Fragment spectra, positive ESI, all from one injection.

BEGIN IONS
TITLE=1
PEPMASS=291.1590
91.0533 77 C7H7+
119.0520 124
147.0435 999 C9H7O2+
147.0751 75
165.0555 110 C9H9O3+
220.0472 37
250.0814 80
END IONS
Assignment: C17H23O4+; most likely C17H22O4 as [M+H]+. No structure assigned. Likely class: Cinnamic acids and derivatives. Estimated probability 0.85. tR 5.2 min.

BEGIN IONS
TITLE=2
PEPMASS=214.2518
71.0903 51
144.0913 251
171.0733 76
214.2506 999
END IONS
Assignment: Tentative composition C14H32N+. tR 5.2 min.

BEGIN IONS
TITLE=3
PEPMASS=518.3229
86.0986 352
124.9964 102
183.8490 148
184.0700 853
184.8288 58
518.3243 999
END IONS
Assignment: Tentative composition C26H49NO7P+. This scan alone may not settle the call. tR 5.2 min.

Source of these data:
Organism or sample type: Rosmarinus officinalis
Instrument: Maxis II qTOF
Study design: 3D molecular cartography of a rosemary plant, mapping metabolite distribution across plant zones and organs (leaf, stem, flower). Samples were taken from numbered zones of one plant, with solvent blanks included.
Run details: setting: plant zone 4; method: Maxis II qTOF; material: flower
Project: Rosmarinus officinalis - Rosemary plant - 3D molecular cartography
Tags: Rosmary, 3d molecular cartography
MassIVE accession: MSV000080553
